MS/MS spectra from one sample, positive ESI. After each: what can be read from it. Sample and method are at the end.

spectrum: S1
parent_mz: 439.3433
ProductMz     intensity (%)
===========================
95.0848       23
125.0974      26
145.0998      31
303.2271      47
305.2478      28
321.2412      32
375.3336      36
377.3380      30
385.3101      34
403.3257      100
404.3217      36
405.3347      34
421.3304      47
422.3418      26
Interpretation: By mass alone: 125.0974 C8H13O+. No formula scored well. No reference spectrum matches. Elutes at 9.7 min.

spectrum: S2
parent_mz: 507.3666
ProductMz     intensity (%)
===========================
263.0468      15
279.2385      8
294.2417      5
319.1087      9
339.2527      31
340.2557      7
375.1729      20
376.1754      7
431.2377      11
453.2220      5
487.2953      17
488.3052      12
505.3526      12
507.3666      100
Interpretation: Best ion formula, uncertain: C28H52NaO6+. This scan alone may not settle the call. Elutes at 9.6 min.

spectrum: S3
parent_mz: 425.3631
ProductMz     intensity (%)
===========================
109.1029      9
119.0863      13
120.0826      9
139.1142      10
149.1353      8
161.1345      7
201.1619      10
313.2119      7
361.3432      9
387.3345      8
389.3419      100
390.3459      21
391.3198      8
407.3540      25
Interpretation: Best ion formula, uncertain: C26H49O4+. Class: Fatty Acyls. (p = 0.83). Elutes at 9.6 min.
Fragment ions: m/z 407.3540 C26H47O3+; m/z 391.3198 C25H43O3+; m/z 389.3419 C26H45O2+; m/z 119.0863 C9H11+

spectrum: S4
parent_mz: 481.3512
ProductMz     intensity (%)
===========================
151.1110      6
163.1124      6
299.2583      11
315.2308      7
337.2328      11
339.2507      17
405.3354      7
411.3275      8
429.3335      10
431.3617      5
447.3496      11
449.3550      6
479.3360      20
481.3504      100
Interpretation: Best ion formula, uncertain: C26H50NaO6+. This scan alone may not settle the call. Elutes at 9.6 min.

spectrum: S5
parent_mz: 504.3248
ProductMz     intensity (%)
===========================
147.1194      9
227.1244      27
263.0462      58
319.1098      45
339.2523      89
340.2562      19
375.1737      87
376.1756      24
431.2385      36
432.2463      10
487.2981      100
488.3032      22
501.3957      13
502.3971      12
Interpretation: Best ion formula, uncertain: C29H47NO4P+. Another ion of the same compound would help confirm this. (p = 0.78). Elutes at 9.6 min.
Fragment ions: m/z 487.2981 C29H44O4P+; m/z 432.2463 C25H37O4P+•; m/z 431.2385 C25H36O4P+; m/z 375.1737 C21H28O4P+; m/z 319.1098 C17H20O4P+; m/z 263.0462 C13H12O4P+

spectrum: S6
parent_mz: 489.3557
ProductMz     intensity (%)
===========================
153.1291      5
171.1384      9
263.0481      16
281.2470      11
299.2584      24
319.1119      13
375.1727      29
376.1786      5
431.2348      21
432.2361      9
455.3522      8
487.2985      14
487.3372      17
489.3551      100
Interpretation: By mass alone: 153.1291 C10H17O+. No formula scored well. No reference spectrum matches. Elutes at 9.7 min.

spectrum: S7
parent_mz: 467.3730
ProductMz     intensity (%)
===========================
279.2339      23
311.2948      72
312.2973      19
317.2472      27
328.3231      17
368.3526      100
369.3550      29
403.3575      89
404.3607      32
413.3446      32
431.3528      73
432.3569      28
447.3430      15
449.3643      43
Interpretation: Best ion formula, uncertain: C28H51O5+. (p = 0.82). Elutes at 9.7 min.
Fragment ions: m/z 449.3643 C28H49O4+; m/z 431.3528 C28H47O3+; m/z 413.3446 C28H45O2+; m/z 403.3575 C27H47O2+; m/z 311.2948 C20H39O2+; m/z 279.2339 C18H31O2+

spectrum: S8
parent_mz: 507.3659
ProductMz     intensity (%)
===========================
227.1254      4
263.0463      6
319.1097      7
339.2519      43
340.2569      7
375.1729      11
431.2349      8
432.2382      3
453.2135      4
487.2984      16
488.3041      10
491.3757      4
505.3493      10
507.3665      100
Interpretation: Best ion formula, uncertain: C28H52NaO6+. This scan alone may not settle the call. Elutes at 9.6 min.

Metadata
Organism: Homo sapiens
MS platform: maXis 4G
Preparation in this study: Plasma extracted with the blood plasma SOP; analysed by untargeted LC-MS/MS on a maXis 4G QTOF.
Material: blood plasma
Clinical group: healthy
Dataset: Nobel twin study blood plasma
